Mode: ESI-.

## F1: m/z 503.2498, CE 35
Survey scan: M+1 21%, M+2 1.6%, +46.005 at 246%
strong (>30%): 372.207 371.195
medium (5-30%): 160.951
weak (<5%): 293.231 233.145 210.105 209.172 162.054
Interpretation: Tentative composition C24H39O11-. This ion alone may not settle the call. Much of the strong signal is not assigned to this ion. RT = 45.1 min

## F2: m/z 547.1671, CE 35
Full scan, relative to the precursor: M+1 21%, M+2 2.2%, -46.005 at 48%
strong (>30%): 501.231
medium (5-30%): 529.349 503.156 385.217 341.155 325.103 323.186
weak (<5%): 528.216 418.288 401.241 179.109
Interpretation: Tentative composition C23H31O15-. This scan alone may not settle the call. Much of the strong signal is not assigned to this ion. RT = 45.5 min

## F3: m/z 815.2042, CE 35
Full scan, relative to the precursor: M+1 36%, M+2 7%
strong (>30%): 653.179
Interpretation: Tentative composition C38H39O20-. This scan alone may not settle the call. RT = 45.6 min

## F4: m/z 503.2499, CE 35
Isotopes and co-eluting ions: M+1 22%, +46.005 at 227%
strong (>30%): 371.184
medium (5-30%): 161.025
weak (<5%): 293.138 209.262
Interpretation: Tentative composition C24H39O11-. This ion alone may not settle the call. RT = 45.0 min

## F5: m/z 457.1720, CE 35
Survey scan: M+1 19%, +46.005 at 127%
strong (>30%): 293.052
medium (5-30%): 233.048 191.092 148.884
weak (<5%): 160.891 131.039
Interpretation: Ranked ion formulas (unconfirmed): C22H25N4O7- (70% of fragment height). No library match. RT = 45.2 min

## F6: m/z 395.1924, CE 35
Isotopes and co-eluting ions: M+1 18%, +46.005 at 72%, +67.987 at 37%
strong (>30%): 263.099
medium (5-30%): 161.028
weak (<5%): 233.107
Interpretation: Tentative composition C17H31O10-. This ion alone may not settle the call. RT = 45.3 min

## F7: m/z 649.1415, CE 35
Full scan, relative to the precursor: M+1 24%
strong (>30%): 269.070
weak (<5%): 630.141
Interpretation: Ranked ion formulas (unconfirmed): C37H24F3N2O4S- (86% of fragment height). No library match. RT = 45.5 min

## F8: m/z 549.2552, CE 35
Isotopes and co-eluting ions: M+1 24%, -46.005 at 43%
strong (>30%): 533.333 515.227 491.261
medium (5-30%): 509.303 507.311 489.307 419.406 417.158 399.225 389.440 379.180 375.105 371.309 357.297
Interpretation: Tentative composition C25H41O13-. This scan alone may not settle the call. Much of the strong signal is not assigned to this ion. RT = 45.2 min

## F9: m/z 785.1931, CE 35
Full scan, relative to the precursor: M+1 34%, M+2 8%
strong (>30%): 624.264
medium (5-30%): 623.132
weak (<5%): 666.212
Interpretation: Tentative composition C37H37O19-. This scan alone may not settle the call. Much of the strong signal is not assigned to this ion. RT = 45.0 min

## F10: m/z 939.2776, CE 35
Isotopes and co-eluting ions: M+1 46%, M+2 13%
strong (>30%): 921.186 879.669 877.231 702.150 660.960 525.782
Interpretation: Tentative composition C42H51O24-. This scan alone may not settle the call. Much of the strong signal is not assigned to this ion. RT = 45.8 min

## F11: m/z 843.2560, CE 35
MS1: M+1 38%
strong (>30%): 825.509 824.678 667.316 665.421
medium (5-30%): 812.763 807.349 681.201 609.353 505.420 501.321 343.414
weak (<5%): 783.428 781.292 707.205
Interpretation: Tentative composition C37H47O22-. Much of the strong signal is not assigned to this ion. RT = 45.6 min

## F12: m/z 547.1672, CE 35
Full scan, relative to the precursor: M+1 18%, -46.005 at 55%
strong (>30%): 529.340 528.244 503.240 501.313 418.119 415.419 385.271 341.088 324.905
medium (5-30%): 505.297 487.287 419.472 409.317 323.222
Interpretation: Tentative composition C23H31O15-. This scan alone may not settle the call. Much of the strong signal is not assigned to this ion. RT = 45.5 min

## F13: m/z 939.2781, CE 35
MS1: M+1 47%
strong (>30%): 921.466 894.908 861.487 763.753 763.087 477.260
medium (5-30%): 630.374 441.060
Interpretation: Tentative composition C42H51O24-. This scan alone may not settle the call. Much of the strong signal is not assigned to this ion. RT = 45.8 min

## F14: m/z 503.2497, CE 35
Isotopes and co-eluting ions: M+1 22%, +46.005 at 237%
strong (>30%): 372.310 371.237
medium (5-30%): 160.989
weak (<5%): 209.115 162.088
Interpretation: Tentative composition C24H39O11-. This ion alone may not settle the call. Much of the strong signal is not assigned to this ion. RT = 45.1 min

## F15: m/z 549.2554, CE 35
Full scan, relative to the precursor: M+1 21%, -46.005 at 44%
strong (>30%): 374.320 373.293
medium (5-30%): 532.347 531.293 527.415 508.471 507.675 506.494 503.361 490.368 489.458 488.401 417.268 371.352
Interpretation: Tentative composition C25H41O13-. This scan alone may not settle the call. Much of the strong signal is not assigned to this ion. RT = 45.0 min

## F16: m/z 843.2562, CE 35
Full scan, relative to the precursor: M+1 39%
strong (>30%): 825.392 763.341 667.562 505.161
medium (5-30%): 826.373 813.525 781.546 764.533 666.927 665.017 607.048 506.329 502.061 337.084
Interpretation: Tentative composition C37H47O22-. Much of the strong signal is not assigned to this ion. RT = 45.7 min

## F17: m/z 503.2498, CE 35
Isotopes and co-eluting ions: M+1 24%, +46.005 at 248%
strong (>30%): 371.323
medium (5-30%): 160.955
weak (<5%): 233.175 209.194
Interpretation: Tentative composition C24H39O11-. This ion alone may not settle the call. Much of the strong signal is not assigned to this ion. RT = 45.0 min

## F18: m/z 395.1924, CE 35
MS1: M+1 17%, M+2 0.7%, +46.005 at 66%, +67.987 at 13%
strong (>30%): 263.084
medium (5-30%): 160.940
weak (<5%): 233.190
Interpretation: Tentative composition C17H31O10-. This ion alone may not settle the call. Much of the strong signal is not assigned to this ion. RT = 45.3 min

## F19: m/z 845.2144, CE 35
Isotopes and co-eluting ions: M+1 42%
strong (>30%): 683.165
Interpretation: Tentative composition C39H41O21-. RT = 45.3 min

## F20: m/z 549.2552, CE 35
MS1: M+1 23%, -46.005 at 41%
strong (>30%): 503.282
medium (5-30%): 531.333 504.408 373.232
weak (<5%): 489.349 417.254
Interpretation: Tentative composition C25H41O13-. This scan alone may not settle the call. Much of the strong signal is not assigned to this ion. RT = 45.1 min

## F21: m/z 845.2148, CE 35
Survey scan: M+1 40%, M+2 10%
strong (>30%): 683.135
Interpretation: Tentative composition C39H41O21-. This scan alone may not settle the call. RT = 45.3 min

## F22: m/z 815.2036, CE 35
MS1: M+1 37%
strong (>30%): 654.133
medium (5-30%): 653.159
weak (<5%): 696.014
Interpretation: Composition C38H39O20-; not identified further. This scan alone may not settle the call. RT = 45.4 min

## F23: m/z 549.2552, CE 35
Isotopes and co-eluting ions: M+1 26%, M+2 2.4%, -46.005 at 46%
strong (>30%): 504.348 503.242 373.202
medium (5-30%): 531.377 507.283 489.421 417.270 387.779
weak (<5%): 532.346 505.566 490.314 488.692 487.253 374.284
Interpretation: Tentative composition C25H41O13-. RT = 45.1 min

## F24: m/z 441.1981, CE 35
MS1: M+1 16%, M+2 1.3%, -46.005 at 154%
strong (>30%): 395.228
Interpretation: Tentative composition C18H33O12-. This scan alone may not settle the call. Much of the strong signal is not assigned to this ion. RT = 45.4 min

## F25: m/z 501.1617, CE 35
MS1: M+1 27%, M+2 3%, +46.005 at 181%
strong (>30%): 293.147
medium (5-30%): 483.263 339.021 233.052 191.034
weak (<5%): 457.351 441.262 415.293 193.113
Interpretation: Tentative composition C22H29O13-. This ion alone may not settle the call. RT = 45.6 min

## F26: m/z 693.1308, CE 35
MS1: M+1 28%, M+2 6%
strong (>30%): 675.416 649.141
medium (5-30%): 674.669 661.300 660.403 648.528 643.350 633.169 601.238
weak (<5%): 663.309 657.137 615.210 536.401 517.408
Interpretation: Precursor loses CO2 to 649.141. Tentative composition C30H29O19-. Estimated probability 0.54. RT = 45.4 min

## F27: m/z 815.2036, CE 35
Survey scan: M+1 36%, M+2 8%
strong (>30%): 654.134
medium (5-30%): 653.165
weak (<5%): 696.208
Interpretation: Composition C38H39O20-; not identified further. This scan alone may not settle the call. RT = 45.4 min

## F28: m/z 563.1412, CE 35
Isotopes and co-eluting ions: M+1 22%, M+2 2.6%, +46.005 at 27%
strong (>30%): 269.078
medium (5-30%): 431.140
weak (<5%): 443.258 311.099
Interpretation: Tentative composition C26H27O14-. This scan alone may not settle the call. Much of the strong signal is not assigned to this ion. RT = 45.9 min

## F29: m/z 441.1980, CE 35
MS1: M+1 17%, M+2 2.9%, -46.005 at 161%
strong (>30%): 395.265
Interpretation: Tentative composition C18H33O12-. This scan alone may not settle the call. Much of the strong signal is not assigned to this ion. RT = 45.4 min

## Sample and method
Listed for the study as a whole: Petroselinum crispum, blank sample
Mass spectrometer: LTQ-FT (Thermo Fisher Scientific)
Sample: cultivar: Paramount; treatment: greenhouse grown, 34S labeled; organism: Petroselinum crispum; tissue: shoot
Title: LC-MS analysis of parsley
